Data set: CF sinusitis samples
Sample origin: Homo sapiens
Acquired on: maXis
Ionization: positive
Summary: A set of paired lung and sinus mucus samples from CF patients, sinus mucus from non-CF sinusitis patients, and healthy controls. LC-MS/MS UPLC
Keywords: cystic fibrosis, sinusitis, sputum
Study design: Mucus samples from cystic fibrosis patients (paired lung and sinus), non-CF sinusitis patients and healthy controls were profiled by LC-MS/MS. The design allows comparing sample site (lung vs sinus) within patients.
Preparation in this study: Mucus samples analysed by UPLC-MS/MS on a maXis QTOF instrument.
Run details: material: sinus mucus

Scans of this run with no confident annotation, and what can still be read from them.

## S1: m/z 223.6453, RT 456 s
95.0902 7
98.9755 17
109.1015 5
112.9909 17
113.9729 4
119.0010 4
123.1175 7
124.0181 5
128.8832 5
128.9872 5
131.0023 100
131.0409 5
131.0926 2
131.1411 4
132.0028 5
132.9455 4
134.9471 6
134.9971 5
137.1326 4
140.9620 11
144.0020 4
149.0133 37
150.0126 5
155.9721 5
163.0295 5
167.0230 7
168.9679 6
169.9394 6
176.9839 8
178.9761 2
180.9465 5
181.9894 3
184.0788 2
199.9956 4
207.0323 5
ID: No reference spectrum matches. No formula scored well.

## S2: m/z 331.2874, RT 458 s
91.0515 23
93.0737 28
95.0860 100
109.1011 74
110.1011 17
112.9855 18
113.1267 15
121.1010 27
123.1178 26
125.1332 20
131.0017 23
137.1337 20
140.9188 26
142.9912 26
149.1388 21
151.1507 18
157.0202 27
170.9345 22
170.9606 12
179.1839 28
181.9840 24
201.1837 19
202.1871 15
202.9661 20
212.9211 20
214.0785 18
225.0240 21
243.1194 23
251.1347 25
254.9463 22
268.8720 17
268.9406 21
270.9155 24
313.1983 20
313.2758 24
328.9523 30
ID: Composition C19H39O4+; not identified further. Some main peaks are unassigned, so the spectrum may be mixed.

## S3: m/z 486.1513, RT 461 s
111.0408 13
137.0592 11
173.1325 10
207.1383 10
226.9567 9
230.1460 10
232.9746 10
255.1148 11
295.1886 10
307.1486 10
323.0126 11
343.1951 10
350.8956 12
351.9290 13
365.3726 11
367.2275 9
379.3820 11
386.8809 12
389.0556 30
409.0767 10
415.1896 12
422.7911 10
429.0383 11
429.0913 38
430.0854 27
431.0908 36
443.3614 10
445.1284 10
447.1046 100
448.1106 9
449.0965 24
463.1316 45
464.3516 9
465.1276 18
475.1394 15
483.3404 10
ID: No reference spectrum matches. No formula scored well. Neutral losses: C4H8 to 430.0854.

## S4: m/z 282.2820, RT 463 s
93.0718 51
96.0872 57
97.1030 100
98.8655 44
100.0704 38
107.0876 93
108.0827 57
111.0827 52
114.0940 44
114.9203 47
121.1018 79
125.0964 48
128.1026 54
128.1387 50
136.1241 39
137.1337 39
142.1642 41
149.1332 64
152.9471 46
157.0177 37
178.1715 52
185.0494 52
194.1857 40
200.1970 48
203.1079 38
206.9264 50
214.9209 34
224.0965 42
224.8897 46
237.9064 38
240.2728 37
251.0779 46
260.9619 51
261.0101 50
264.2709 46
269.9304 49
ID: Tentative composition C18H36NO+. Some main peaks are unassigned, so the spectrum may be mixed.

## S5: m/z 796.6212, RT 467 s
162.0501 8
183.9600 9
184.0738 100
185.0779 15
220.9348 6
268.2719 7
303.0154 7
325.2165 9
330.9369 7
360.1643 7
379.2757 6
387.7700 11
418.9125 7
438.2011 11
490.3648 7 C24H54NNaO5P+
516.2999 6
516.8381 11
547.8250 7
591.5859 6
595.9263 6
608.5513 7
613.5515 6
623.4386 8
632.9109 9
653.5546 6
659.5363 6 C36H77NaO6P+ (C8H11NO lost)
668.7374 8
680.1078 7
734.5372 6
735.5005 19
736.5418 7
737.5582 11
738.5277 6
739.5648 9 C41H81NaO7P+ (C3H7N lost)
755.4822 7
794.6063 12
ID: Tentative composition C44H88NNaO7P+. This ion alone may not settle the call. (p = 0.65)

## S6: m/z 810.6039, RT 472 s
120.9652 7
125.0063 9
146.9811 7
173.0251 8
184.0742 100 C5H15NO4P+
185.0798 22
207.9998 23
266.0533 7
363.2870 7
407.9664 7
430.0654 7
448.3538 7
526.3295 7 C28H49NO6P+
534.8690 6
546.8472 6
553.2648 22
557.0729 6
569.2452 6
587.8935 6
590.8698 6
624.8059 9
625.5324 7 C38H74O4P+ (C8H11NO4 lost)
626.5483 12
628.5202 6
654.2467 7
697.6218 9
742.6222 9
743.5604 12 C42H80O8P+ (C4H5N lost)
743.5784 12
744.5488 7
750.4938 6
755.5259 7
760.6934 7
794.6965 7
808.5819 8
810.6059 14 C46H85NO8P+ precursor
ID: Probably PC 38:4, C46H84NO8P, as [M+H]+. (p = 0.74)

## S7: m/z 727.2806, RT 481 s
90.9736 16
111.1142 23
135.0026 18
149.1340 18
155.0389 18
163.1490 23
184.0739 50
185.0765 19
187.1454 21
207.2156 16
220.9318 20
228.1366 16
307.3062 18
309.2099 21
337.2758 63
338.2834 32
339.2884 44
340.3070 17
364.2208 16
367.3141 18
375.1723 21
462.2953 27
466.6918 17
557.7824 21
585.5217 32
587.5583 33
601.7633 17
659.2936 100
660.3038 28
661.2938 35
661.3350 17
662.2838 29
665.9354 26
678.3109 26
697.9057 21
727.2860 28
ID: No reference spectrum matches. No formula scored well.

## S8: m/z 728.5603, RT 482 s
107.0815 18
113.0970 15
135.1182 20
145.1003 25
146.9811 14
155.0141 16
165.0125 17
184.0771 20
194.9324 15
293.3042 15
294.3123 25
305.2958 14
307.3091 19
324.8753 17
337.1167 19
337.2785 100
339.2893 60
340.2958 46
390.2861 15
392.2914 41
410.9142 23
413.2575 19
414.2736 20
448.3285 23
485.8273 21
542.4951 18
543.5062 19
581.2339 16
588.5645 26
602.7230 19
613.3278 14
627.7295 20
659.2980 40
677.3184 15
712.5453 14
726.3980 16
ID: Tentative composition C41H79NO7P+. This scan alone may not settle the call.

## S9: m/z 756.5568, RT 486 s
146.9884 13
155.0116 13 C3H8O5P+
162.1059 14
184.0745 100 C5H15NO4P+
185.0819 13 C9H13O4+
190.1330 15
191.1442 13 C13H19O+
239.2374 14 C16H31O+
247.2578 19
307.3056 20
316.1178 21
333.3126 13
339.2944 27 C24H37N+•
389.3077 19 C25H41O3+
418.3122 13 C22H45NO4P+
466.9068 13
494.8305 15
495.4594 18 C35H59O+
496.3413 13 C24H51NO7P+
546.7774 19
560.4931 15
574.4836 14
613.5792 20 C38H77O5+ (C4H2NO3P lost)
615.5576 24
617.5833 13
626.7326 18
628.7471 16
640.8565 14
667.1737 13
697.4883 14
698.5150 31 C39H73NO7P+ (C3H6O lost)
724.4790 18
743.5879 14
753.5594 14
754.5963 14
756.5629 49 C42H79NO8P+ precursor
ID: A weak lead: PC 34:3, C42H78NO8P, [M+H]+. This scan alone may not settle the call. (p = 0.68)

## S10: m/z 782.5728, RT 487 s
104.1100 6
146.9835 8
184.0744 100 C5H15NO4P+
185.0775 12
208.0035 12
226.9597 7
242.9332 6
252.1291 6
255.1275 6
269.2246 7
270.2182 6
308.9160 7
340.2996 7
361.2831 6
366.3090 6
371.9643 7
392.2900 5
424.9259 7
528.8381 6
532.8319 6
577.5549 5
578.5214 6
579.0289 6
599.4980 8
639.6882 7
640.5643 12
658.4991 6
692.8204 6
695.0695 6
711.8708 7
714.5283 6 C43H73NO5P+ (CH8O3 lost)
723.5045 20
756.5738 7
766.5559 5
768.5827 6
782.5740 18 C44H81NO8P+ precursor
ID: Ion C44H81NO8P+, likely [M+H]+ of C44H80NO8P; structure open. (p = 0.90)

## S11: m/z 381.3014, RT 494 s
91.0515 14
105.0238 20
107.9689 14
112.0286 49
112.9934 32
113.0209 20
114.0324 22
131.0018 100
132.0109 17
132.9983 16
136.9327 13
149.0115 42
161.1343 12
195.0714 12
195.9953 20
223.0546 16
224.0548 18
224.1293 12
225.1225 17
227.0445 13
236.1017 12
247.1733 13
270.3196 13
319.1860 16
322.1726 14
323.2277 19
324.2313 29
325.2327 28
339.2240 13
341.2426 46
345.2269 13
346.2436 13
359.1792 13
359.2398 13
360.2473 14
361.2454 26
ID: Tentative composition C21H42NaO4+. This ion alone may not settle the call. Some main peaks are unassigned, so the spectrum may be mixed.

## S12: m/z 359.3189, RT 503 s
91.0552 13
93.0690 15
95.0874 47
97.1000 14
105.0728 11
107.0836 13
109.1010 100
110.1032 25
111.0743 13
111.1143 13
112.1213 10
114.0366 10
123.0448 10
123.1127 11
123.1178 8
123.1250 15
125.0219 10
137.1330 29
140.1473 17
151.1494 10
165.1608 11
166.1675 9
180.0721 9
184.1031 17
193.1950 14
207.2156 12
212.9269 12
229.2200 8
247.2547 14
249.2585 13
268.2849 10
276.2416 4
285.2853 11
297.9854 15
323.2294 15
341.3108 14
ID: Composition C21H43O4+; not identified further. Some main peaks are unassigned, so the spectrum may be mixed.

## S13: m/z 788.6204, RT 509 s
121.1010 4
138.0535 3
146.9787 3
184.0750 100 C5H15NO4P+
185.0760 11
186.0742 3
226.9687 3
292.9259 3
311.1447 4
337.2739 3
366.1605 4
371.2315 3
492.8157 3
506.2781 3
524.3037 3
528.3531 3
585.5337 3
594.7414 3
603.5304 11
605.5518 25 C39H73O4+ (C5H14NO4P lost)
606.5497 8 C38H72NO4+ (C6H15O4P lost)
607.5894 3
612.7858 3
612.8646 3
649.2421 3
649.5261 5
664.3546 3
724.4897 3
729.4855 3
731.5016 5
732.5472 3
742.5788 3
770.6168 3
785.5873 5
786.6101 5
788.6133 7
ID: Probably PC 36:1, C44H86NO8P, as [M+H]+. (p = 0.74)

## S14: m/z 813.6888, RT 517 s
98.9863 5
124.9999 4
146.9787 3
184.0748 100 C5H15NO4P+
185.0785 11
207.0546 5 C6H12N2O4P+
208.0000 24
209.0074 4
338.2834 4
404.8410 4
406.9300 4
461.2390 4
474.3805 4
526.8262 4
528.2708 5
550.3199 4
585.3676 3
609.4009 3
628.5290 4
629.5611 6
633.4868 4
633.5284 3
652.7153 4
674.6816 3
683.5065 4
728.5290 4
742.5613 4
743.5716 4
753.4869 4
757.5137 5
769.5287 4
776.6172 4
809.6166 6
810.6063 8
811.5999 9
811.6744 5
ID: Ion C47H94N2O6P+, likely [M+H]+ of C47H93N2O6P; structure open. Likely class: Sphingolipids. (p = 0.79)

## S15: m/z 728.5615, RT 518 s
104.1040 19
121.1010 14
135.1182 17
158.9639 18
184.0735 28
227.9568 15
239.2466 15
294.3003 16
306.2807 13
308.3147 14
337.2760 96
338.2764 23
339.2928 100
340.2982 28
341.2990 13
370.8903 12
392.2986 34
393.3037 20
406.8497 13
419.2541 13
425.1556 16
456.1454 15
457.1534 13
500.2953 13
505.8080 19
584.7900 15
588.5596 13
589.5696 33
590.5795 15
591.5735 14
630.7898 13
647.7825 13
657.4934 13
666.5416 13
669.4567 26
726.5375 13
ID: Tentative composition C41H79NO7P+. This scan alone may not settle the call.

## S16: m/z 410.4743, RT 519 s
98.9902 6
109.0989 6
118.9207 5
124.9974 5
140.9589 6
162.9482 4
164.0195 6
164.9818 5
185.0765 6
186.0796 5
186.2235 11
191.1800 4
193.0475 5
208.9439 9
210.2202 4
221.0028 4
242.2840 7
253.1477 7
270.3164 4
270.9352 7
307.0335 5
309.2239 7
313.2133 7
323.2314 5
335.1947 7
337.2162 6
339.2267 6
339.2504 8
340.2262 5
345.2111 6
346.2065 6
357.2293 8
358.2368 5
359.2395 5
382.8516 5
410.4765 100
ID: Tentative composition C28H60N+.
